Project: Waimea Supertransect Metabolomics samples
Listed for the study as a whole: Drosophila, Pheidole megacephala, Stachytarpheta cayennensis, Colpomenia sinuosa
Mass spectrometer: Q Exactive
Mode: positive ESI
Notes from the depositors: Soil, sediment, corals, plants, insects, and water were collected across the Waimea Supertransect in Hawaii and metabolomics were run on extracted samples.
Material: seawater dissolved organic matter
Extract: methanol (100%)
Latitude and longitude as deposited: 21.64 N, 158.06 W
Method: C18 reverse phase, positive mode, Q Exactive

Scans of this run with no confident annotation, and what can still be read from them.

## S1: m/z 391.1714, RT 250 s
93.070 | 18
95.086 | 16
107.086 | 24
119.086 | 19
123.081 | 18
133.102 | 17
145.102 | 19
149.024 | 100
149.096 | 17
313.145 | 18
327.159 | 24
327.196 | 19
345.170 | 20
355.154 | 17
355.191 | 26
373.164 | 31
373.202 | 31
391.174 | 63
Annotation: Likely calcium adduct ion: CaC16H33NO5S+.

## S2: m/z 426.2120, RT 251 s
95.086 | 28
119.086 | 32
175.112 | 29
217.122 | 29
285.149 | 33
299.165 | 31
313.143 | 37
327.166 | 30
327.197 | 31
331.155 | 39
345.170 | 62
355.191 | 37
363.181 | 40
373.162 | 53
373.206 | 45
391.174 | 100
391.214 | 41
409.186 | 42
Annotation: C21H32NO8+; most likely C21H28O8 as [M+NH4]+. No structure assigned.
Annotated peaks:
  m/z 95.086 C7H11+
  m/z 119.086 C9H11+
  m/z 175.112 C12H15O+
  m/z 217.122 C14H17O2+
  m/z 285.149 C18H21O3+
  m/z 299.165 C19H23O3+
  m/z 313.143 C19H21O4+
  m/z 331.155 C19H23O5+ (C2H9NO3 lost)
  m/z 345.170 C20H25O5+ (CH7NO3 lost)
  m/z 363.181 C20H27O6+ (CH5NO2 lost)
  m/z 409.186 C21H29O8+ (NH3 lost)

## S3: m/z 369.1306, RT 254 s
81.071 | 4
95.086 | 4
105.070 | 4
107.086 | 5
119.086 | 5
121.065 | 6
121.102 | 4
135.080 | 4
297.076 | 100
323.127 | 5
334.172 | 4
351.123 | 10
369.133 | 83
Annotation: Ion formula probably C19H22NaO6+.
